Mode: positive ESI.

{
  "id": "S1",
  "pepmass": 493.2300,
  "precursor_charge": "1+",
  "ms2": {"86.097": [1.000, "C5H12N+"], "217.137": 0.745, "104.053": 0.387, "231.098": [0.374, "C9H15N2O5+"], "70.065": [0.359, "C4H8N+"], "72.081": [0.244, "C4H10N+"], "245.131": 0.233, "110.071": [0.233, "C5H8N3+"], "172.116": 0.212, "213.087": [0.206, "C9H13N2O4+"], "129.102": 0.166, "84.045": [0.161, "C4H6NO+"], "56.050": [0.149, "C3H6N+"], "102.055": [0.135, "C4H8NO2+"], "120.081": [0.125, "C8H10N+"], "197.129": [0.123, "C10H17N2O2+"], "113.071": [0.118, "C5H9N2O+"], "120.066": [0.109, "C4H10NO3+"], "167.082": [0.104, "C8H11N2O2+"], "101.071": [0.072, "C4H9N2O+"], "215.139": [0.069, "C10H19N2O3+"], "254.151": [0.067, "C12H20N3O3+"], "189.070": [0.062, "C15H9+"], "243.135": [0.061, "C11H19N2O4+"], "187.144": [0.059, "C9H19N2O2+"], "84.081": [0.057, "C5H10N+"], "161.074": 0.052, "74.061": [0.047, "C3H8NO+"]}
}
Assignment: Likely formula C23H32N4O8 ([M+H]+, ion C23H33N4O8+). A better scan would help confirm this. Observed at 72 s.
Candidates for C23H32N4O8 [M+H]+, with the chance of each: CC(C)C(N)C(=O)NC(Cc1ccc(O)cc1)C(=O)NC(CC(=O)O)C(=O)N1CCCC1C(=O)O (in silico) 16%; other 84%

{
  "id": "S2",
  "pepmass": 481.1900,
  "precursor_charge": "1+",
  "ms2": {"120.081": [1.000, "C8H10N+"], "110.072": [0.452, "C5H8N3+"], "86.097": [0.442, "C5H12N+"], "70.066": [0.347, "C4H8N+"], "156.077": [0.228, "C6H10N3O2+"], "72.081": [0.223, "C4H10N+"], "84.045": [0.219, "C4H6NO+"], "136.076": [0.215, "C8H10NO+"], "84.081": [0.160, "C5H10N+"], "148.061": [0.149, "C5H10NO4+"], "102.055": [0.114, "C4H8NO2+"], "130.050": [0.114, "C5H8NO3+"], "187.072": [0.072, "C7H11N2O4+"], "129.103": 0.063, "295.129": [0.060, "C14H19N2O5+"], "74.060": [0.059, "C3H8NO+"], "205.098": [0.058, "C11H13N2O2+"], "185.165": [0.058, "C10H21N2O+"], "147.077": [0.057, "C5H11N2O3+"], "169.060": 0.054, "129.066": [0.051, "C5H9N2O2+"], "88.040": [0.049, "C3H6NO2+"], "141.066": [0.046, "C6H9N2O2+"], "177.103": [0.045, "C10H13N2O+"], "352.223": 0.044, "133.061": [0.044, "C4H9N2O3+"], "56.050": [0.040, "C3H6N+"]}
}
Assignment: Best ion formula, uncertain: C19H30N4NaO9+. Another ion of the same compound would help confirm this. Observed at 44 s.

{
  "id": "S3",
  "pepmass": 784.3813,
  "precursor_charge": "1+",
  "ms2": {"237.135": 1.000, "110.071": [0.643, "C5H8N3+"], "166.061": [0.527, "C7H8N3O2+"], "350.218": 0.457, "220.109": [0.389, "C11H14N3O2+"], "209.140": [0.252, "C10H17N4O+"], "136.076": [0.219, "C8H10NO+"], "86.097": [0.188, "C5H12N+"], "70.065": [0.160, "C4H8N+"], "251.151": [0.089, "C12H19N4O2+"], "223.156": [0.081, "C11H19N4O+"], "72.081": [0.070, "C4H10N+"], "164.118": [0.061, "C9H14N3+"], "450.462": 0.049, "549.256": 0.047, "129.101": 0.045, "332.207": [0.045, "C16H30NO6+"], "125.888": 0.043, "335.650": 0.043}
}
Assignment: Best ion formula, uncertain: C33H54N9O13+. Observed at 36 s.

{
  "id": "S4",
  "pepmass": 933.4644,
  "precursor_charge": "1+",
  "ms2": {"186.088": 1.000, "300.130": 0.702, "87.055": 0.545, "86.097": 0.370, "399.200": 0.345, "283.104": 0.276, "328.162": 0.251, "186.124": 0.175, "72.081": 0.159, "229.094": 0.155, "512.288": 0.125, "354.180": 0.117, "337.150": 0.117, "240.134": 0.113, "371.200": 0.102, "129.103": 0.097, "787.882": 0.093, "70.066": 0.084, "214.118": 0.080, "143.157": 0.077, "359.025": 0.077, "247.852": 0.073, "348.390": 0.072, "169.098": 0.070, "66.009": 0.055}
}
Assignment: Fragments with one fitting formula: 169.098 C8H13N2O2+, 87.055 C3H7N2O+, 86.097 C5H12N+, 72.081 C4H10N+, 70.066 C4H8N+. Commonly read as 86.097 (leucine or isoleucine immonium), though other structures fit. No formula scored well. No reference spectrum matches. Observed at 128 s.

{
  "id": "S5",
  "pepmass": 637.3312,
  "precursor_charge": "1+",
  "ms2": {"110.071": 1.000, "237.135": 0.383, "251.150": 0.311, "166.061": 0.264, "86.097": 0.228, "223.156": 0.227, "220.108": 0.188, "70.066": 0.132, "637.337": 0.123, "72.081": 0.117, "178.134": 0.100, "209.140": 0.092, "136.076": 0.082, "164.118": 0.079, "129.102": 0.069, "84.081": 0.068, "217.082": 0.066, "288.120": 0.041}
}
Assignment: Fragments with one fitting formula: 164.118 C9H14N3+, 136.076 C8H10NO+, 110.071 C5H8N3+, 86.097 C5H12N+, 84.081 C5H10N+, 72.081 C4H10N+, 70.066 C4H8N+. Commonly read as 110.071 (histidine immonium), 86.097 (leucine or isoleucine immonium), though other structures fit. No formula scored well. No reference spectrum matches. Observed at 35 s.

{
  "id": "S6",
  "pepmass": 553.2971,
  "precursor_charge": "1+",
  "ms2": {"553.299": [1.000, "C23H42N6NaO8+ precursor"], "70.066": [0.748, "C4H8N+"], "110.071": [0.522, "C5H8N3+"], "425.238": [0.398, "C18H34N4NaO6+"], "120.081": [0.389, "C8H10N+"], "86.097": [0.377, "C5H12N+"], "74.060": [0.338, "C3H8NO+"], "102.055": [0.264, "C4H8NO2+"], "84.045": [0.244, "C4H6NO+"], "129.102": 0.241, "84.081": [0.234, "C5H10N+"], "72.081": [0.227, "C4H10N+"], "136.076": [0.219, "C8H10NO+"], "508.273": [0.191, "C22H39N5NaO7+ (loss of CH3NO)"], "379.231": 0.188, "156.077": [0.179, "C6H10N3O2+"], "129.066": [0.178, "C5H9N2O2+"], "244.165": [0.136, "C11H22N3O3+"], "308.194": 0.126, "445.721": 0.125, "407.226": 0.090, "216.099": 0.088, "130.050": [0.078, "C5H8NO3+"], "223.106": [0.070, "C9H16N2NaO3+"], "259.092": 0.070, "464.238": 0.061, "335.205": 0.059, "207.114": 0.058}
}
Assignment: Likely formula C23H42N6O8 ([M+Na]+, ion C23H42N6NaO8+). A better scan would help confirm this. Observed at 38 s.

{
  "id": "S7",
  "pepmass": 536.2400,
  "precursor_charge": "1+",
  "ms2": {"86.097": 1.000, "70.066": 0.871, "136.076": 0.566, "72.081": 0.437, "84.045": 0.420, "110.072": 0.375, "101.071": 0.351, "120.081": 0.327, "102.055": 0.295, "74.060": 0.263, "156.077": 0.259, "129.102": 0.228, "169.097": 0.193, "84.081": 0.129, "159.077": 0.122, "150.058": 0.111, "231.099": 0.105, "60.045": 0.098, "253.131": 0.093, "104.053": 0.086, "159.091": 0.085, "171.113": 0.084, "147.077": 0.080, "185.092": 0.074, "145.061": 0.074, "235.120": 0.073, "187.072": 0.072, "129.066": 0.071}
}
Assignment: Fragments with one fitting formula: 171.113 C8H15N2O2+, 169.097 C8H13N2O2+, 159.077 C6H11N2O3+, 156.077 C6H10N3O2+, 147.077 C5H11N2O3+, 145.061 C5H9N2O3+, 136.076 C8H10NO+, 129.066 C5H9N2O2+, 120.081 C8H10N+, 110.072 C5H8N3+, 102.055 C4H8NO2+, 101.071 C4H9N2O+, 86.097 C5H12N+, 84.081 C5H10N+, 84.045 C4H6NO+, 74.060 C3H8NO+, 72.081 C4H10N+, 70.066 C4H8N+, 60.045 C2H6NO+. Commonly read as 136.076 (tyrosine immonium), 120.081 (phenylalanine immonium), 110.072 (histidine immonium), though other structures fit. Ranked ion formulas (unconfirmed): C29H34N3O7+ (score 0.08, explains 91%). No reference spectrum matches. Observed at 39 s.

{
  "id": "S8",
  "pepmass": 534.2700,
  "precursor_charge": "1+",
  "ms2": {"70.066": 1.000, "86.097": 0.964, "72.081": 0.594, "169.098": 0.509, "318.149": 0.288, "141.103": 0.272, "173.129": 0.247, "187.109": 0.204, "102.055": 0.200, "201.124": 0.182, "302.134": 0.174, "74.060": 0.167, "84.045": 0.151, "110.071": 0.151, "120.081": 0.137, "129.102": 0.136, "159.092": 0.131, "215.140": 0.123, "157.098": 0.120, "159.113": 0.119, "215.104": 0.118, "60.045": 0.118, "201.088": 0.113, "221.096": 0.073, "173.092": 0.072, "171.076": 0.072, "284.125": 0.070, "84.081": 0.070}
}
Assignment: Fragments with one fitting formula: 173.129 C8H17N2O2+, 173.092 C7H13N2O3+, 171.076 C7H11N2O3+, 169.098 C8H13N2O2+, 159.113 C7H15N2O2+, 159.092 C10H11N2+, 157.098 C7H13N2O2+, 141.103 C7H13N2O+, 120.081 C8H10N+, 110.071 C5H8N3+, 102.055 C4H8NO2+, 86.097 C5H12N+, 84.081 C5H10N+, 84.045 C4H6NO+, 74.060 C3H8NO+, 72.081 C4H10N+, 70.066 C4H8N+, 60.045 C2H6NO+. Commonly read as 110.071 (histidine immonium), 86.097 (leucine or isoleucine immonium), 84.045 (glutamate or glutamine fragment), though other structures fit. No formula scored well. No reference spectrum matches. Observed at 41 s.

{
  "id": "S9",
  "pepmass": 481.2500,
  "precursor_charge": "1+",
  "ms2": {"120.081": [1.000, "C8H10N+"], "86.097": [0.689, "C5H12N+"], "110.072": [0.688, "C5H8N3+"], "70.066": [0.656, "C4H8N+"], "156.077": [0.543, "C6H10N3O2+"], "84.045": [0.317, "C4H6NO+"], "84.081": [0.313, "C5H10N+"], "72.081": [0.298, "C4H10N+"], "102.055": [0.287, "C4H8NO2+"], "136.076": [0.281, "C8H10NO+"], "130.050": [0.279, "C5H8NO3+"], "147.077": [0.234, "C5H11N2O3+"], "129.103": 0.193, "74.061": [0.173, "C3H8NO+"], "187.072": [0.138, "C7H11N2O4+"], "60.045": [0.135, "C2H6NO+"], "205.099": 0.126, "121.085": 0.126, "269.162": [0.117, "C14H23NO4+•"], "87.056": [0.116, "C3H7N2O+"], "148.061": [0.116, "C5H10NO4+"], "185.166": [0.071, "C10H21N2O+"], "133.061": [0.070, "C4H9N2O3+"], "129.066": [0.067, "C5H9N2O2+"], "177.102": [0.065, "C10H13N2O+"], "104.053": 0.061, "101.071": [0.057, "C4H9N2O+"], "106.050": [0.056, "C3H8NO3+"]}
}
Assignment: Best ion formula, uncertain: C19H37N4O10+. Another ion of the same compound would help confirm this. Observed at 37 s.

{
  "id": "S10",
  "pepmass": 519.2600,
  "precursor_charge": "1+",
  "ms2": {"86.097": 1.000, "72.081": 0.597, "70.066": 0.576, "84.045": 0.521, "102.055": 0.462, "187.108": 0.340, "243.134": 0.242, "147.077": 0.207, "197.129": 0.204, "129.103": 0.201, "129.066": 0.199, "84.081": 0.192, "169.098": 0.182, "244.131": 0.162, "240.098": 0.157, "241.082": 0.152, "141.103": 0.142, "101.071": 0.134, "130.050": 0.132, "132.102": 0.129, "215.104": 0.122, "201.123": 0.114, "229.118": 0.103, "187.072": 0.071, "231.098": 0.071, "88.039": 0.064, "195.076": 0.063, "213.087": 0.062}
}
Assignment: Fragments with one fitting formula: 169.098 C8H13N2O2+, 147.077 C5H11N2O3+, 141.103 C7H13N2O+, 132.102 C6H14NO2+, 130.050 C5H8NO3+, 129.066 C5H9N2O2+, 102.055 C4H8NO2+, 101.071 C4H9N2O+, 88.039 C3H6NO2+, 86.097 C5H12N+, 84.081 C5H10N+, 84.045 C4H6NO+, 72.081 C4H10N+, 70.066 C4H8N+. Commonly read as 86.097 (leucine or isoleucine immonium), 84.081 (lysine or pipecolate immonium), 84.045 (glutamate or glutamine fragment), though other structures fit. Ranked ion formulas (unconfirmed): C29H35N4O5+ (score 0.13, explains 100%). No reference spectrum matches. Observed at 46 s.

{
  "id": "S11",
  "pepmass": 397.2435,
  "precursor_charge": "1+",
  "ms2": {"70.066": [1.000, "C4H8N+"], "86.097": [0.641, "C5H12N+"], "110.071": [0.559, "C5H8N3+"], "213.124": [0.547, "C10H17N2O3+"], "156.077": [0.384, "C6H10N3O2+"], "72.081": [0.295, "C4H10N+"], "229.155": [0.260, "C11H21N2O3+"], "120.081": [0.215, "C8H10N+"], "129.103": 0.205, "84.081": [0.203, "C5H10N+"], "187.144": [0.173, "C9H19N2O2+"], "84.045": [0.101, "C4H6NO+"], "102.055": [0.094, "C4H8NO2+"], "136.076": [0.077, "C8H10NO+"], "141.102": [0.069, "C7H13N2O+"], "116.071": [0.066, "C5H10NO2+"], "74.060": [0.065, "C3H8NO+"], "184.073": 0.065, "251.152": 0.059, "56.050": [0.053, "C3H6N+"], "374.197": 0.052, "298.136": 0.051, "71.901": 0.051, "83.061": [0.051, "C4H7N2+"], "229.134": 0.051, "101.071": [0.046, "C4H9N2O+"]}
}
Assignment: Likely formula C19H32N4O5 ([M+H]+, ion C19H33N4O5+). Likely class: Polypeptides. Observed at 105 s.

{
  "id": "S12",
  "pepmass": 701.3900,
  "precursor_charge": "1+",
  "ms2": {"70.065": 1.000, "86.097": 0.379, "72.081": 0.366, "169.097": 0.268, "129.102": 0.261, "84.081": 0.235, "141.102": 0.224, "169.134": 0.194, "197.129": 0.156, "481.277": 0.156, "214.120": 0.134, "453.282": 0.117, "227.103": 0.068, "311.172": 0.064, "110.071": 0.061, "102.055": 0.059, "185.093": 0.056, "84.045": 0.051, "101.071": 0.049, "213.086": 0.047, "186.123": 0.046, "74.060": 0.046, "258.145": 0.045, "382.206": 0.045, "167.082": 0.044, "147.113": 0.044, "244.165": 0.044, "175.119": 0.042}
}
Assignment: Fragments with one fitting formula: 169.134 C9H17N2O+, 141.102 C7H13N2O+, 110.071 C5H8N3+, 102.055 C4H8NO2+, 86.097 C5H12N+, 84.081 C5H10N+, 84.045 C4H6NO+, 72.081 C4H10N+, 70.065 C4H8N+. Commonly read as 86.097 (leucine or isoleucine immonium), 84.081 (lysine or pipecolate immonium), 70.065 (proline immonium), though other structures fit. No formula scored well. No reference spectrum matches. Observed at 125 s.

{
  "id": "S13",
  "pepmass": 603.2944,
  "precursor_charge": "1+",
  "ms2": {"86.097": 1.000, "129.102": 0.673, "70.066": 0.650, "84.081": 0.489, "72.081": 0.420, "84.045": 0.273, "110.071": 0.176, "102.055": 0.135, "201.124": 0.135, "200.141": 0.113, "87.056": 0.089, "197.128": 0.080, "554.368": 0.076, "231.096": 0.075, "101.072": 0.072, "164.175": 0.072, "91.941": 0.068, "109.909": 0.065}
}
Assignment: Fragments with one fitting formula: 110.071 C5H8N3+, 102.055 C4H8NO2+, 101.072 C4H9N2O+, 87.056 C3H7N2O+, 86.097 C5H12N+, 84.081 C5H10N+, 84.045 C4H6NO+, 72.081 C4H10N+, 70.066 C4H8N+. Commonly read as 110.071 (histidine immonium), 86.097 (leucine or isoleucine immonium), 84.081 (lysine or pipecolate immonium), though other structures fit. No formula scored well. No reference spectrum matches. Observed at 63 s.

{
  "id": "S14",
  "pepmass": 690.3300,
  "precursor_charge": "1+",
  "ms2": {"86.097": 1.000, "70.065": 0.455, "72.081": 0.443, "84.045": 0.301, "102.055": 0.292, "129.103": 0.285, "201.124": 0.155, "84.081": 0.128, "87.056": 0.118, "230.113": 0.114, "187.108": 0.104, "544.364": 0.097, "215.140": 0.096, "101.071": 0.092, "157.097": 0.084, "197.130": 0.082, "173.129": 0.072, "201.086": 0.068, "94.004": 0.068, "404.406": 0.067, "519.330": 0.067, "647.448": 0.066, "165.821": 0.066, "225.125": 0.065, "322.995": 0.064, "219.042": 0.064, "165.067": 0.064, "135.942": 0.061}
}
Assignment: Fragments with one fitting formula: 173.129 C8H17N2O2+, 102.055 C4H8NO2+, 101.071 C4H9N2O+, 87.056 C3H7N2O+, 86.097 C5H12N+, 84.081 C5H10N+, 84.045 C4H6NO+, 72.081 C4H10N+, 70.065 C4H8N+. Commonly read as 86.097 (leucine or isoleucine immonium), 84.045 (glutamate or glutamine fragment), 70.065 (proline immonium), though other structures fit. No formula scored well. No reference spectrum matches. Observed at 123 s.

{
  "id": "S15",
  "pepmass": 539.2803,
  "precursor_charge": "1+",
  "ms2": {"539.281": [1.000, "C22H40N6NaO8+ precursor"], "136.076": [0.992, "C8H10NO+"], "120.081": [0.616, "C8H10N+"], "86.097": [0.455, "C5H12N+"], "70.065": [0.365, "C4H8N+"], "229.119": [0.347, "C10H17N2O4+"], "265.119": 0.346, "365.217": 0.290, "72.081": [0.273, "C4H10N+"], "110.072": [0.273, "C5H8N3+"], "129.102": 0.265, "293.113": 0.257, "102.055": [0.249, "C4H8NO2+"], "84.045": [0.146, "C4H6NO+"], "411.224": [0.129, "C19H31N4O6+"], "104.053": 0.112, "148.061": [0.106, "C5H10NO4+"], "183.113": [0.104, "C9H15N2O2+"], "312.155": 0.101, "84.081": [0.099, "C5H10N+"], "426.160": [0.089, "C15H25N5NaO8+"], "494.263": 0.087, "226.156": 0.076, "156.078": 0.075, "130.050": [0.070, "C5H8NO3+"], "81.093": 0.057}
}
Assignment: Best ion formula, uncertain: C22H40N6NaO8+. Another ion of the same compound would help confirm this. Observed at 45 s.

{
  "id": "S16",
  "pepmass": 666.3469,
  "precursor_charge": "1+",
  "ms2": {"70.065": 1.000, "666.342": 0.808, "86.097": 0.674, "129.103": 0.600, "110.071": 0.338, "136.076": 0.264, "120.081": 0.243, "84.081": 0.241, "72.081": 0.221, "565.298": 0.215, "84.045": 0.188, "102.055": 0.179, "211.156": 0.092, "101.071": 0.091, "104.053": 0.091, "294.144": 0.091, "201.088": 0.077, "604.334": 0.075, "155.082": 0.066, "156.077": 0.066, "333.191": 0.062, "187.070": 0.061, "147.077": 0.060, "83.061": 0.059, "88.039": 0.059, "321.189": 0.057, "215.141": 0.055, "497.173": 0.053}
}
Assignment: Fragments with one fitting formula: 156.077 C6H10N3O2+, 147.077 C5H11N2O3+, 136.076 C8H10NO+, 120.081 C8H10N+, 110.071 C5H8N3+, 102.055 C4H8NO2+, 101.071 C4H9N2O+, 88.039 C3H6NO2+, 86.097 C5H12N+, 84.081 C5H10N+, 84.045 C4H6NO+, 83.061 C4H7N2+, 72.081 C4H10N+, 70.065 C4H8N+. Commonly read as 136.076 (tyrosine immonium), 120.081 (phenylalanine immonium), 110.071 (histidine immonium), though other structures fit. No formula scored well. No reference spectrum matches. Observed at 130 s.

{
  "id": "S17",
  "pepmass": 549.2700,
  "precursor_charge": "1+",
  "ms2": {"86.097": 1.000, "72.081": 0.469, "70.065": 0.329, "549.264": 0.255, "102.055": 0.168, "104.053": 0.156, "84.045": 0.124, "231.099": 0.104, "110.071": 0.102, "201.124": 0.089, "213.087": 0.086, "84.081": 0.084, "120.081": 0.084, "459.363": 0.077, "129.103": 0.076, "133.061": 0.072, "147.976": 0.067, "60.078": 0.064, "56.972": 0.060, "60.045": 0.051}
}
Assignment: Fragments with one fitting formula: 120.081 C8H10N+, 110.071 C5H8N3+, 102.055 C4H8NO2+, 86.097 C5H12N+, 84.081 C5H10N+, 84.045 C4H6NO+, 72.081 C4H10N+, 70.065 C4H8N+, 60.045 C2H6NO+. Commonly read as 86.097 (leucine or isoleucine immonium), 70.065 (proline immonium), though other structures fit. No formula scored well. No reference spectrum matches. Observed at 87 s.

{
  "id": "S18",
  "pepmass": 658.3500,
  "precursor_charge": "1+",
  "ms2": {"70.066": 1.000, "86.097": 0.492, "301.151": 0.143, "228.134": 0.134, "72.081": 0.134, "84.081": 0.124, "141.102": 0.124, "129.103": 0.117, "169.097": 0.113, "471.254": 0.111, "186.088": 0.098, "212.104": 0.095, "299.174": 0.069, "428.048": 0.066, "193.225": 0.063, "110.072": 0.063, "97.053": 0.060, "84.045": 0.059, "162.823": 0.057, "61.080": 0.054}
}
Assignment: Fragments with one fitting formula: 169.097 C8H13N2O2+, 141.102 C7H13N2O+, 110.072 C5H8N3+, 86.097 C5H12N+, 84.081 C5H10N+, 84.045 C4H6NO+, 72.081 C4H10N+, 70.066 C4H8N+. Commonly read as 86.097 (leucine or isoleucine immonium), 70.066 (proline immonium), though other structures fit. No formula scored well. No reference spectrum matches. Observed at 117 s.

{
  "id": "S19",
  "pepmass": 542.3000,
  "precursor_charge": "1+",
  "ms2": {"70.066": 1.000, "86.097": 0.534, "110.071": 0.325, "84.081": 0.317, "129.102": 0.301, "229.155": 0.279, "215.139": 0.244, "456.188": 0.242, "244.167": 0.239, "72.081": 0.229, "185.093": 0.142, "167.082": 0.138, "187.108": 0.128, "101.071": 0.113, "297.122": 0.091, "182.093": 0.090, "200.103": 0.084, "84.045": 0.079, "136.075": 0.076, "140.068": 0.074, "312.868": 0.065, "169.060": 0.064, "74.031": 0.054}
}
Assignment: Fragments with one fitting formula: 167.082 C8H11N2O2+, 110.071 C5H8N3+, 101.071 C4H9N2O+, 86.097 C5H12N+, 84.081 C5H10N+, 84.045 C4H6NO+, 72.081 C4H10N+, 70.066 C4H8N+. Commonly read as 110.071 (histidine immonium), 86.097 (leucine or isoleucine immonium), 84.081 (lysine or pipecolate immonium), though other structures fit. No formula scored well. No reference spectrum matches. Observed at 60 s.

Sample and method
Sample origin: Mus musculus
MS platform: Q Exactive
Study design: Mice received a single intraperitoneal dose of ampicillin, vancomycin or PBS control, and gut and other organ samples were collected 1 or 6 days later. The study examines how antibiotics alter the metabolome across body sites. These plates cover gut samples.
Extract: methanol-water (1:1)
Method: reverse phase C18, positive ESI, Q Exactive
Title: ABX 3D Mouse Plates 1-16
Keywords: 3DMouse
MassIVE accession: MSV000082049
